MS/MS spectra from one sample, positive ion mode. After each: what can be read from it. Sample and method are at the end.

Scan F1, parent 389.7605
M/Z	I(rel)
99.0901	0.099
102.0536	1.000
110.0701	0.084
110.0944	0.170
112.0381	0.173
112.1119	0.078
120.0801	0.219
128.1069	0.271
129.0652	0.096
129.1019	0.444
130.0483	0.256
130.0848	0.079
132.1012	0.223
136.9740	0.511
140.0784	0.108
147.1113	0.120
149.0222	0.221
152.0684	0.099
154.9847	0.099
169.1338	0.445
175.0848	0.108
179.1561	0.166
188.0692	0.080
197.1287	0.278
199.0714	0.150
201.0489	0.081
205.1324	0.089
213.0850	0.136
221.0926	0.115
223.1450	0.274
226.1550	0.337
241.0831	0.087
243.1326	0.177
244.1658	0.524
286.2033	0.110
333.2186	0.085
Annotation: Low-mass fragments fit 112.1119 C7H14N+, 102.0536 C4H8NO2+, 99.0901 C5H11N2+. Retention 224 s.

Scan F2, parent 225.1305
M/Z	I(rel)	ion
97.0747	0.067	C5H9N2+
105.0442	0.330	C6H5N2+
105.0694	0.126	C8H9+
107.0487	0.042
112.0870	0.050	C5H10N3+
114.1022	0.190	C5H12N3+
118.0644	0.047	C8H8N+
120.0807	0.217	C8H10N+
122.0954	1.000	C8H12N+
123.0999	0.112
124.0384	0.259	C6H6NO2+
134.9550	0.056
147.0915	0.111	C9H11N2+
158.0608	0.043
164.1188	0.098	C9H14N3+
181.1453	0.139	C9H17N4+
190.0974	0.075	C10H12N3O+
192.0899	0.045
225.1345	0.051	C10H17N4O2+ (precursor)
Annotation: Ion formula probably C10H17N4O2+. This spectrum alone may not be enough to confirm it. Estimated probability 0.69. Retention 227 s.

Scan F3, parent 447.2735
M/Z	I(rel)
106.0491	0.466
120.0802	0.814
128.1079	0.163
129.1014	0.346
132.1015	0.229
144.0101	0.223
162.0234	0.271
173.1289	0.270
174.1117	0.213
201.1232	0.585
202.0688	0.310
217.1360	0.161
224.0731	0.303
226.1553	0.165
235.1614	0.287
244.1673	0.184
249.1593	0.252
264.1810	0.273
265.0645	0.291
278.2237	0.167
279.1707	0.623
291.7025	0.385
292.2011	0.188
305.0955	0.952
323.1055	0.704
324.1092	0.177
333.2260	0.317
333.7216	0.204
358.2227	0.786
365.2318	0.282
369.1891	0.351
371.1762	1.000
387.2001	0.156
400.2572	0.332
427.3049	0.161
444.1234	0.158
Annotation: Low-mass fragments fit 128.1079 C7H14NO+. Retention 250 s.

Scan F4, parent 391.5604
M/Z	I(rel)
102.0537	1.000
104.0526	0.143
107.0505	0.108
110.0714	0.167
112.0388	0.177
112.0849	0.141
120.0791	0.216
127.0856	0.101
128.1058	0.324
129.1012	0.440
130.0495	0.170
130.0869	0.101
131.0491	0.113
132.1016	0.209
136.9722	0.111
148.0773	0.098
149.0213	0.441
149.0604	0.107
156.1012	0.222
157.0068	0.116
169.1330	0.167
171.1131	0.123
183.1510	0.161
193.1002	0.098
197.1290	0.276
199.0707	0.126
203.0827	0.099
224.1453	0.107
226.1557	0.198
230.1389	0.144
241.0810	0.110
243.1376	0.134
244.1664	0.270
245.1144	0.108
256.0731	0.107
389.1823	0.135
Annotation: Low-mass fragments fit 102.0537 C4H8NO2+. Retention 220 s.

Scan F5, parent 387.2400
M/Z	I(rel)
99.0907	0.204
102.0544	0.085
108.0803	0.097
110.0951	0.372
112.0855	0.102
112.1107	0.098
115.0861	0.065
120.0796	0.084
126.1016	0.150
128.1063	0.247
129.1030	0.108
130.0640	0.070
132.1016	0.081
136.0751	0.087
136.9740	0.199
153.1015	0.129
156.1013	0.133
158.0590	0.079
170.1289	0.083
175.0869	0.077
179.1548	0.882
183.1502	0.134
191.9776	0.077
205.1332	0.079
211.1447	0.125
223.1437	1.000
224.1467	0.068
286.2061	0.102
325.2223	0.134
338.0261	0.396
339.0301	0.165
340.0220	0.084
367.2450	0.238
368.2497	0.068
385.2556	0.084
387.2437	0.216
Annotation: Low-mass fragments fit 129.1030 C6H13N2O+, 115.0861 C5H11N2O+, 112.1107 C7H14N+, 102.0544 C4H8NO2+, 99.0907 C5H11N2+. Retention 232 s.

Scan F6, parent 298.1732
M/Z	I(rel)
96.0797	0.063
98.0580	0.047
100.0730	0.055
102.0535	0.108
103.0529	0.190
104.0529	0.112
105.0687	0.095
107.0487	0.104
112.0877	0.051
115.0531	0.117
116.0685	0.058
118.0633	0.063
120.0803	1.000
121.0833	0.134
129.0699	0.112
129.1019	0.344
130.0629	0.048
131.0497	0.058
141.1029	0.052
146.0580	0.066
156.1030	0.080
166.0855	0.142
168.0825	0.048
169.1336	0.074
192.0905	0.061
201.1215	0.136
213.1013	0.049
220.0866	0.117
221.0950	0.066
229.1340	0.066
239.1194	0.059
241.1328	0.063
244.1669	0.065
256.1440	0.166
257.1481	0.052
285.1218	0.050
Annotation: Low-mass fragments fit 116.0685 C5H10NO2+, 102.0535 C4H8NO2+. Ranked ion formulas (unconfirmed): C14H24N3O4+, score 0.24. Retention 246 s.

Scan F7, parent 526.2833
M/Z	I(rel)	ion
104.0511	0.070
112.0355	0.067
116.0721	0.074
126.0543	0.085	C6H8NO2+
128.1037	0.077
129.1041	0.146
139.1043	0.070
141.1010	0.087	C7H13N2O+
156.1005	0.189	C8H14NO2+
160.0835	0.071
170.0446	0.123
173.0928	0.069	C7H13N2O3+
183.1474	0.096	C10H19N2O+
184.0681	0.071
211.1468	0.257	C16H19+
217.1187	0.127
227.1024	0.083	C10H15N2O4+
245.0389	0.073
245.1138	0.473
245.1905	0.124	C17H25O+
246.1131	0.185	C14H16NO3+
264.1208	0.157
267.1316	1.000	C13H19N2O4+
268.1370	0.077
283.1022	0.422	C11H15N4O5+
283.1237	0.487
284.1070	0.081
284.1531	0.154	C8H22N5O6+
295.1453	0.113	C11H23N2O7+
301.1091	0.112	C11H17N4O6+
316.1490	0.105
390.2679	0.084	C17H36N5O5+
413.2060	0.122	C23H29N2O5+
490.2144	0.134
507.7084	0.074
526.2863	0.133	C24H40N5O8+ (precursor)
Annotation: C24H40N5O8+; most likely C24H39N5O8 as [M+H]+. No structure assigned. Likely class: Polypeptides. A better scan would help confirm this. Estimated probability 0.85. Retention 221 s.

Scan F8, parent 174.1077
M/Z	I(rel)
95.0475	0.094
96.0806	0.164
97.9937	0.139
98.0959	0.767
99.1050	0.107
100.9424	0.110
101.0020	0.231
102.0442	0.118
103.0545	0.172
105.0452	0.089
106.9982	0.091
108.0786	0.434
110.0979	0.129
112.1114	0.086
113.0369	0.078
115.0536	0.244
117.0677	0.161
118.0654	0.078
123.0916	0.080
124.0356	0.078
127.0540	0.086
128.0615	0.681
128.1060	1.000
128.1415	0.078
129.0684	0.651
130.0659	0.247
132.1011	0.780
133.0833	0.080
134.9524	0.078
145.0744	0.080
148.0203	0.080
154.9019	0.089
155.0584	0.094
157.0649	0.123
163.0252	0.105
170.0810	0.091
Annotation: Unassigned. Retention 234 s.

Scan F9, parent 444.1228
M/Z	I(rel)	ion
104.9989	0.120	C3H5O2S+
111.0245	0.095	C6H7S+
116.0159	1.000	C4H6NOS+
117.0698	0.116	C9H9+
120.0791	0.213	C8H10N+
128.0698	0.129	C6H10NO2+
129.1026	0.215	C6H13N2O+
133.0605	0.141	C4H9N2O3+
144.0107	0.374	C5H6NO2S+
144.0801	0.211	C10H10N+
147.1120	0.115	C6H15N2O2+
148.0420	0.255	C5H10NO2S+
162.0223	0.417	C5H8NO3S+
162.0357	0.245	C9H8NS+
169.1350	0.228
176.0525	0.111
180.0845	0.130
183.1485	0.177	C10H19N2O+
197.1279	0.107	C10H17N2O2+
201.1234	0.549	C9H17N2O3+
202.0683	0.436
203.0732	0.107
211.1433	0.125	C11H19N2O2+
220.0806	0.158
224.0741	0.299
226.1561	0.152
244.1660	0.529
253.0651	0.105
259.0904	0.120
265.0630	0.262
267.0847	0.097
305.0951	0.948
306.0972	0.219
323.1062	0.683
324.1078	0.117
371.1765	0.150
Annotation: Ion formula probably C18H26N3O6S2+. Estimated probability 0.68. Retention 245 s.

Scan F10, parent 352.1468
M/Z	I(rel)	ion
99.0428	0.104	C5H7O2+
110.0704	0.077	C5H8N3+
118.0626	0.073
120.0797	0.380	C8H10N+
128.0708	0.239	C6H10NO2+
128.1064	0.097	C7H14NO+
129.1013	0.201	C6H13N2O+
132.1052	0.104
145.0763	0.069	C9H9N2+
147.0911	1.000	C9H11N2+
148.0928	0.114
159.0913	0.773	C10H11N2+
160.0279	0.100
161.1062	0.085	C10H13N2+
170.0821	0.094
173.0702	0.445	C10H9N2O+
173.1075	0.798	C11H13N2+
174.1109	0.124
175.0862	0.164	C10H11N2O+
185.1071	0.153	C12H13N2+
186.1169	0.088
189.1009	0.118	C11H13N2O+
197.1057	0.080	C13H13N2+
201.0667	0.289	C11H9N2O2+
201.1226	0.118	C9H17N2O3+
203.1170	0.087	C12H15N2O+
217.0963	0.068	C12H13N2O2+
218.0923	0.361	C11H12N3O2+
219.0773	0.189
245.1271	0.129	C14H17N2O2+
247.1432	0.077	C14H19N2O2+
263.1370	0.166	C14H19N2O3+
291.1345	0.208	C15H19N2O4+
317.1130	0.239	C16H17N2O5+
335.1224	0.192	C16H19N2O6+
352.1504	0.379	C16H22N3O6+ (precursor)
Annotation: Tentatively Cc1cc2nc(C(N)=O)c(=O)n(CC(O)C(O)C(O)CO)c2cc1C (C16H21N3O6, [M+H]+). Estimated probability 0.59. Retention 244 s.
Candidates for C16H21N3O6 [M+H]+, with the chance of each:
- Cc1cc2nc(C(N)=O)c(=O)n(CC(O)C(O)C(O)CO)c2cc1C 59%
- Cc1ccc2nc(C(N)=O)c(=O)n(CC(O)C(O)C(O)CO)c2c1C 8%
- not listed 33%

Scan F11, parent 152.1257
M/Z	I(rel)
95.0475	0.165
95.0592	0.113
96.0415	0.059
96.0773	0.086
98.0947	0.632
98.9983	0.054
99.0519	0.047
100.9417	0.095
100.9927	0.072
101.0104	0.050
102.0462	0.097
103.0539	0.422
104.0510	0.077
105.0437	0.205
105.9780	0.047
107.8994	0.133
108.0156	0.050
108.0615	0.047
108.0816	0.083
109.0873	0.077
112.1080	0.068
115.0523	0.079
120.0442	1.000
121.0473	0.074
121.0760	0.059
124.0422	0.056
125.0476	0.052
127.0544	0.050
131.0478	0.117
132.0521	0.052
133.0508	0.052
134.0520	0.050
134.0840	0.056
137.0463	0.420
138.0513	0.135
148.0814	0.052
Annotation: Mass differences fit 3 H2O to 98.0947. Retention 240 s.

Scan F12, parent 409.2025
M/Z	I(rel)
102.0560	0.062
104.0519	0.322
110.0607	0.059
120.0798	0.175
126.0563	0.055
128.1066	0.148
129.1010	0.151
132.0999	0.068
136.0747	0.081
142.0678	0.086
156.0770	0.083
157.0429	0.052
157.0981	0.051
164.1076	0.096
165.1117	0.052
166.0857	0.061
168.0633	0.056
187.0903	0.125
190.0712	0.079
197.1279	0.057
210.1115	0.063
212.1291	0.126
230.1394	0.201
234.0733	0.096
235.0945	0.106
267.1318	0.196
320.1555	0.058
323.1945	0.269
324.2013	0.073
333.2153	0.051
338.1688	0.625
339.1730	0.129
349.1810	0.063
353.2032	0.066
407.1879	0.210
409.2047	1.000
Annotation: Mass differences fit C2H4O2 to 349.1810. Low-mass fragments fit 102.0560 C4H8NO2+. Ranked ion formulas (unconfirmed): C20H27F2N4O3+, score 0.09. Retention 246 s.

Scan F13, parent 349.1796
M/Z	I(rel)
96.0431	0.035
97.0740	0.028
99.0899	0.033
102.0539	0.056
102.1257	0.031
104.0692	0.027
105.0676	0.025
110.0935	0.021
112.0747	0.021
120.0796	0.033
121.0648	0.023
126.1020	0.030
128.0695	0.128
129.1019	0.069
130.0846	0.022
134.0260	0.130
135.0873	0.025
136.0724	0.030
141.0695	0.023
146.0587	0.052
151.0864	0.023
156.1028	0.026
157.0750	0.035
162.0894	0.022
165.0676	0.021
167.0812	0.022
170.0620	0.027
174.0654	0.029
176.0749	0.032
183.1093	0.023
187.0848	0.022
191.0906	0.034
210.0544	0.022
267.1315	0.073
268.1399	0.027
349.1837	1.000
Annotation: Low-mass fragments fit 156.1028 C8H14NO2+, 104.0692 C4H10NO2+, 102.1257 C6H16N+, 102.0539 C4H8NO2+, 99.0899 C5H11N2+. Retention 225 s.

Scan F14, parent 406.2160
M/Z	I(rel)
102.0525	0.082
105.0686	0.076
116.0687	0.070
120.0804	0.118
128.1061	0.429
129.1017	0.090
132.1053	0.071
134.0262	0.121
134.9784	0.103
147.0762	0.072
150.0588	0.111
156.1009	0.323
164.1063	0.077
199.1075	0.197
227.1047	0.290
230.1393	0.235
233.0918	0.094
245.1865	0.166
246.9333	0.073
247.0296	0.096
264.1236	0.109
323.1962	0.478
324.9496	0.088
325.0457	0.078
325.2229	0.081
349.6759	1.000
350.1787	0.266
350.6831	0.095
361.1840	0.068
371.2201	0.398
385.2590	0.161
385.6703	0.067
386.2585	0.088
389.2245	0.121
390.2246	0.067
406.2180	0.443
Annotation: Low-mass fragments fit 116.0687 C5H10NO2+, 102.0525 C4H8NO2+. Retention 219 s.

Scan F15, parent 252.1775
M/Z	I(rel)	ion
121.0753	0.101	C7H9N2+
122.0820	0.084
123.0545	0.043	C6H7N2O+
123.0909	0.048	C7H11N2+
149.0705	0.103	C8H9N2O+
150.0778	0.138
151.0860	0.275	C8H11N2O+
177.1022	0.078
193.1335	1.000	C11H17N2O+
194.1368	0.083
252.1815	0.051	C12H22N5O+ (precursor)
Annotation: Ion formula probably C12H22N5O+. A better scan would help confirm this. Estimated probability 0.53. Retention 223 s.
Candidates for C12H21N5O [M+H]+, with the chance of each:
- CC(C)C1C(=O)C(CCCNC(=N)N)=NC=C1N 10%
- CCC(C)c1ncc(CCCNC(=N)N)[nH]c1=O (in silico) 4%
- Arglecin, CC(C)Cc1ncc(CCCNC(=N)N)[nH]c1=O 3%
- not listed 83%

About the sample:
Species: Photorhabdus or Xenorhabdus
Instrument: impact
Preparation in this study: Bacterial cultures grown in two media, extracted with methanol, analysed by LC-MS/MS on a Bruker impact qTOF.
Extract: methanol
Material: bacterial culture extract
Method: Bruker impact qTOF LC-MS/MS
Data set: PhotoXeno Thai screen
Keywords: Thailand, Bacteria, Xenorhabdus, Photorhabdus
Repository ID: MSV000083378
